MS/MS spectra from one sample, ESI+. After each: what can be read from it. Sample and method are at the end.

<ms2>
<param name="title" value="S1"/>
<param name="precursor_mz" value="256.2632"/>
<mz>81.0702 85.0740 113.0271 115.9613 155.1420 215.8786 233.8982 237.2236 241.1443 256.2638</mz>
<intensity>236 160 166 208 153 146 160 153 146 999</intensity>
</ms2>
Tentative composition C16H34NO+. Observed at 7.9 min.

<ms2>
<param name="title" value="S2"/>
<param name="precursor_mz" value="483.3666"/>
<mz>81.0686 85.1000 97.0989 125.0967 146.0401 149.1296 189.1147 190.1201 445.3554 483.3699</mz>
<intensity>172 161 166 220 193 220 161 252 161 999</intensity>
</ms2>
By mass alone: 85.1000 C6H13+. Observed at 7.8 min.

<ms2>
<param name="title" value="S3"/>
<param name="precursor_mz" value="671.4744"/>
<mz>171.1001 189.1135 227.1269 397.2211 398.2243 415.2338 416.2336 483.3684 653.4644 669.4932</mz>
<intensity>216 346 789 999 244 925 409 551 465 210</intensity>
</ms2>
Tentative composition C37H67O10+. Observed at 8.2 min.
Assigned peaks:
171.1001 C9H15O3+
189.1135 C9H17O4+
227.1269 C12H19O4+
397.2211 C21H33O7+
415.2338 C21H35O8+
483.3684 C28H51O6+
653.4644 C37H65O9+ (loss of H2O)

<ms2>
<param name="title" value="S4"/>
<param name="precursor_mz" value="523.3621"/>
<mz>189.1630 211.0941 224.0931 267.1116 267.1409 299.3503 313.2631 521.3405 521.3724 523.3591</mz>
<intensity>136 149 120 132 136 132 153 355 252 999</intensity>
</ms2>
Composition C28H52NaO7+; not identified further. Another ion of the same compound would help confirm this. Observed at 7.7 min.

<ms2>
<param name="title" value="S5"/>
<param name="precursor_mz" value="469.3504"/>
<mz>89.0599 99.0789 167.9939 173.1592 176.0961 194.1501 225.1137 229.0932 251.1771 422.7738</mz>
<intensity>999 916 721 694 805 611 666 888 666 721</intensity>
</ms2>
By mass alone: 89.0599 C4H9O2+. Observed at 7.7 min.

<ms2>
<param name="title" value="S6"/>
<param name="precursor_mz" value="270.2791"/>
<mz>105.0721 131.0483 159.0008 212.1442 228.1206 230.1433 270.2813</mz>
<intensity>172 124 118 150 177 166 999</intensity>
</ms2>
Tentative composition C17H36NO+. This scan alone may not settle the call. Observed at 7.7 min.

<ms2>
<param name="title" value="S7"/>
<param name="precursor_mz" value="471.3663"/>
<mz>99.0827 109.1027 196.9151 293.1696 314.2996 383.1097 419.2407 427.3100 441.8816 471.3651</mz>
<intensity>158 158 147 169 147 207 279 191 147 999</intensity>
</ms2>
Tentative composition C25H52NaO6+. Another ion of the same compound would help confirm this. Some main peaks are unassigned, so the spectrum may be mixed. Observed at 7.7 min.

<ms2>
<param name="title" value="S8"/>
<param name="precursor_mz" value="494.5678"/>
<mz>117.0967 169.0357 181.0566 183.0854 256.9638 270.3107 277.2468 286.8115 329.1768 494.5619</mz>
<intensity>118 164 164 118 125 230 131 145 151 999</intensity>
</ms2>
Tentative composition C34H72N+. This scan alone may not settle the call. Some main peaks are unassigned, so the spectrum may be mixed. Observed at 9.8 min.

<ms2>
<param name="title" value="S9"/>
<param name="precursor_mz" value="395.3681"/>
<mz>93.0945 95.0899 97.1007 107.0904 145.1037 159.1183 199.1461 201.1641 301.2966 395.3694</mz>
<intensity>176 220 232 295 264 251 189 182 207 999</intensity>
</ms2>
Tentative composition C29H47+. This scan alone may not settle the call. Some main peaks are unassigned, so the spectrum may be mixed. Observed at 8.4 min.

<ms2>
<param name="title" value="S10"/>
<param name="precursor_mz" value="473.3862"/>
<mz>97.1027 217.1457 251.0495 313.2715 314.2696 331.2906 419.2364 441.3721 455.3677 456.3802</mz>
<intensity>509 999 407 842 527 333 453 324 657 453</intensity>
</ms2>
Composition C27H53O6+; not identified further. This scan alone may not settle the call. Some main peaks are unassigned, so the spectrum may be mixed. Observed at 7.8 min.

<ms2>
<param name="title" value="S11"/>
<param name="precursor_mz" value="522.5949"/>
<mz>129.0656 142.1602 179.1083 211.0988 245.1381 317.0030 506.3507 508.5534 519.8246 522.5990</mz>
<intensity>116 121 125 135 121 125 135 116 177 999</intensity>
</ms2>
Tentative composition C36H76N+. This scan alone may not settle the call. Observed at 7.7 min.

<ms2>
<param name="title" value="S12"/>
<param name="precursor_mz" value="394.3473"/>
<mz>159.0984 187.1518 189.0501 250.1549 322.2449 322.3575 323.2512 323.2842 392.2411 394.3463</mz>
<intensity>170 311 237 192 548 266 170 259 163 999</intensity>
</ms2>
Tentative composition C28H44N+. This scan alone may not settle the call. Some main peaks are unassigned, so the spectrum may be mixed. Observed at 9.0 min.

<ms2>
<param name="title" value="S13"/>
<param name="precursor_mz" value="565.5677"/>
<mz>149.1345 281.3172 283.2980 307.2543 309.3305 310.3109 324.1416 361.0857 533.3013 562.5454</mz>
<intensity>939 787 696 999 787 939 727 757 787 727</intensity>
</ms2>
Candidate ion formulas, none certain: C36H73N2O2+ 0.12. By mass alone: 149.1345 C11H17+. Observed at 8.6 min.

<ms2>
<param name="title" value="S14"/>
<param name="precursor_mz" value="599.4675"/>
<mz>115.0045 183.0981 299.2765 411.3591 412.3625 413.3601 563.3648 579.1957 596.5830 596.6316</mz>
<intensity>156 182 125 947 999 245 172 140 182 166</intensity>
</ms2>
Tentative composition C38H63O5+. This scan alone may not settle the call. Some main peaks are unassigned, so the spectrum may be mixed. Observed at 9.2 min.

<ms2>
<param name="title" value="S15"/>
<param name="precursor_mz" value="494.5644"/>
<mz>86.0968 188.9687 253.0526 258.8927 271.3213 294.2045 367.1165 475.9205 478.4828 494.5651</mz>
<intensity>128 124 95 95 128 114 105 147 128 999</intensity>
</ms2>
Tentative composition C34H72N+. This scan alone may not settle the call. Observed at 9.2 min.

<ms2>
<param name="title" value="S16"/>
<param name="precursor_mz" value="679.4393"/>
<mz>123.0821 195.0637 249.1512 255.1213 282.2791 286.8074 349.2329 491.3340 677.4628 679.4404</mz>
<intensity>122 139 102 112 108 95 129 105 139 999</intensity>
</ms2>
Composition C36H64NaO10+; not identified further. Another ion of the same compound would help confirm this. Observed at 8.0 min.

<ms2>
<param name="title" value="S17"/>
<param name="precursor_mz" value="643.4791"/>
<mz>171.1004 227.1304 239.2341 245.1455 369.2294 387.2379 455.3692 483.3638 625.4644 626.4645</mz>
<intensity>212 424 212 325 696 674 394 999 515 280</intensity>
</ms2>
Tentative composition C36H67O9+. Observed at 8.3 min.
Assigned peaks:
171.1004 C9H15O3+
227.1304 C12H19O4+
369.2294 C20H33O6+
387.2379 C20H35O7+
455.3692 C27H51O5+
483.3638 C28H51O6+
625.4644 C36H65O8+ (loss of H2O)

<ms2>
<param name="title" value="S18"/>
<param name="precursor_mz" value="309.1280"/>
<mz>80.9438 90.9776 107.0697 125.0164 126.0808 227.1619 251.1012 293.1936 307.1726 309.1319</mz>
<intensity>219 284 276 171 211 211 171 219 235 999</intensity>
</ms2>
Tentative composition C14H22NaO6+. Another ion of the same compound would help confirm this. Observed at 9.9 min.

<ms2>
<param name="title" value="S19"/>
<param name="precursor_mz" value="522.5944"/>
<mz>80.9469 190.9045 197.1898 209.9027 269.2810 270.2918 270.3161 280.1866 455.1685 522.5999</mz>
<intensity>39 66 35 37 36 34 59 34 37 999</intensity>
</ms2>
Tentative composition C36H76N+. This scan alone may not settle the call. Observed at 9.6 min.

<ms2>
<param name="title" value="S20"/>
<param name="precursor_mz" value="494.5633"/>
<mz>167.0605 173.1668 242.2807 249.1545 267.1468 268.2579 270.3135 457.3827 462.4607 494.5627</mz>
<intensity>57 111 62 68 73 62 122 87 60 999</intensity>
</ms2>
Tentative composition C34H72N+. This scan alone may not settle the call. Observed at 8.7 min.

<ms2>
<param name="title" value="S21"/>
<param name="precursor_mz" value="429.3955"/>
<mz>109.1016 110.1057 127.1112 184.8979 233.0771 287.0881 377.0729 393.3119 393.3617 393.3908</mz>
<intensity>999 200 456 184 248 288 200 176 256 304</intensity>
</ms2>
Tentative composition C26H53O4+. This scan alone may not settle the call. Some main peaks are unassigned, so the spectrum may be mixed. Observed at 8.4 min.

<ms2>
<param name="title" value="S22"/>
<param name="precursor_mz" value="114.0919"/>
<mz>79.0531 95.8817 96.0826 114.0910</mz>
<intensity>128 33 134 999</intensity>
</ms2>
Likely formula C6H11NO ([M+H]+, ion C6H12NO+). Confidence 0.88. Observed at 8.7 min.
Assigned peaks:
79.0531 C6H7+ (loss of H2O + NH3)
96.0826 C6H10N+ (loss of H2O)
114.0910 precursor
Candidates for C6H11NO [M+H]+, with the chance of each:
8-oxa-3-azabicyclo[3.2.1]octane, C1CC2CNCC1O2 0.28
1-amino-3-cycloprop-2-en-1-ylpropan-2-ol, NCC(O)CC1C=C1 0.09
6-aminobicyclo[3.1.0]hexan-2-ol, NC1C2CCC(O)C12 0.07
none of these 0.56

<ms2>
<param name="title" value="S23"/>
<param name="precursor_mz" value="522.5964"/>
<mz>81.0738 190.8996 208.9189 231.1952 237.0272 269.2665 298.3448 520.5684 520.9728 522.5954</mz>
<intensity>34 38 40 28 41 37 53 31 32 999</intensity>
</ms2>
Tentative composition C36H76N+. Observed at 9.0 min.

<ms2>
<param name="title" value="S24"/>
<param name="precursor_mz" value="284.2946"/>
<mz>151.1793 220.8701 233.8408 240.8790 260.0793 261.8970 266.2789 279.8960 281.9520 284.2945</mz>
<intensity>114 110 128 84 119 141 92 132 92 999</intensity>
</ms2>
Tentative composition C18H38NO+. Observed at 8.4 min.

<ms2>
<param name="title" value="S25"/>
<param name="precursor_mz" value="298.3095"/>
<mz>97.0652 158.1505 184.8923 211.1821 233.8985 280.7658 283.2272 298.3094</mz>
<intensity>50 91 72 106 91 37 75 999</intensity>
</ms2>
Tentative composition C19H40NO+. This scan alone may not settle the call. Observed at 8.3 min.

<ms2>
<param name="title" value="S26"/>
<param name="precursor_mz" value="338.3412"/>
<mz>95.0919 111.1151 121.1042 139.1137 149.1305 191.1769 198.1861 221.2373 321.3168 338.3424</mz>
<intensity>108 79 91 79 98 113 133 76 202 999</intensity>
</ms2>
Probably FA 22:1 amide, C22H43NO, as [M+H]+. Observed at 8.4 min.

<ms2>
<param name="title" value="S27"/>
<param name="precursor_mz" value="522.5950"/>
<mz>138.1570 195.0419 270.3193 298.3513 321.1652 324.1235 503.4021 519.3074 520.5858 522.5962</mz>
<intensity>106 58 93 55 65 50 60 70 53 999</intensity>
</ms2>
Tentative composition C36H76N+. This scan alone may not settle the call. Observed at 8.4 min.

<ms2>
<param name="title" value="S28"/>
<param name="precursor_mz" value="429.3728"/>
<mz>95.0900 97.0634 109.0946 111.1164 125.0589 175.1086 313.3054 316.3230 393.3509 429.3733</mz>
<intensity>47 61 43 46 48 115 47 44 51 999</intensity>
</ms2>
Tentative composition C29H49O2+. This scan alone may not settle the call. Observed at 8.6 min.

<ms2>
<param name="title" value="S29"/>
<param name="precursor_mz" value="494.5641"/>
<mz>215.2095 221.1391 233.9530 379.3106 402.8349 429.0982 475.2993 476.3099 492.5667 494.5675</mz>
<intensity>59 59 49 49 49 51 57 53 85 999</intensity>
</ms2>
Tentative composition C34H72N+. This scan alone may not settle the call. Observed at 7.9 min.

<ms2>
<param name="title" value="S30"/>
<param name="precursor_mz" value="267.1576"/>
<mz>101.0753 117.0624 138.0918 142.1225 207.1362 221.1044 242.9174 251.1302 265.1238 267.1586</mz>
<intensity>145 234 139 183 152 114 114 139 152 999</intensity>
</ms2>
Tentative composition C13H24NaO4+. This scan alone may not settle the call. Observed at 9.6 min.

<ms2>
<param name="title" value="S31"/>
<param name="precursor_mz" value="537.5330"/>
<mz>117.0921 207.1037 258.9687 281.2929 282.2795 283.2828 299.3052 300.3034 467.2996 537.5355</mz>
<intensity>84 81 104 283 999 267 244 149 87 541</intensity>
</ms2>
Tentatively N-[2-(hexadecanoylamino)ethyl]hexadecanamide, CCCCCCCCCCCCCCCC(=O)NCCNC(=O)CCCCCCCCCCCCCCC or a related isomer (C34H68N2O2, [M+H]+). Confidence 0.62. Observed at 8.9 min.
Assigned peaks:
117.0921 C6H13O2+
281.2929 C18H37N2+
282.2795 C18H36NO+
299.3052 C18H39N2O+
537.5355 precursor
Candidates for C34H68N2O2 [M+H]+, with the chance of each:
N-[2-(hexadecanoylamino)ethyl]hexadecanamide, CCCCCCCCCCCCCCCC(=O)NCCNC(=O)CCCCCCCCCCCCCCC 0.62
none of these 0.38

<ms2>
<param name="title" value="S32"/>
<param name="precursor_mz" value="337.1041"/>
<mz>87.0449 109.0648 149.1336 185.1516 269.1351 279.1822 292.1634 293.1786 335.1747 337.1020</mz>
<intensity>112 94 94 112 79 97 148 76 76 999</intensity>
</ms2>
Tentative composition C18H18NaO5+. Another ion of the same compound would help confirm this. Observed at 9.2 min.

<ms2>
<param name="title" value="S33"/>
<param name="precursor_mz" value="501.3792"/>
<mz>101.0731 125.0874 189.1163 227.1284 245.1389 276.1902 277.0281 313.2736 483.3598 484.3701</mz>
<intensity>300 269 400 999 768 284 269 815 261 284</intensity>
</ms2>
Composition C28H53O7+; not identified further. Another ion of the same compound would help confirm this. Some main peaks are unassigned, so the spectrum may be mixed. Observed at 7.7 min.

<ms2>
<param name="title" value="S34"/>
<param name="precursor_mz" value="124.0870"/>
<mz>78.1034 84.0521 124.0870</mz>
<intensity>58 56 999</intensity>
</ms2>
Composition C6H10N3+; not identified further. This scan alone may not settle the call. Observed at 8.9 min.

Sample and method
MS platform: maXis
This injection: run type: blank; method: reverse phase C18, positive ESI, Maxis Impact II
Project: Lululemon clothes study
Keywords: clothes, beauty
Accession: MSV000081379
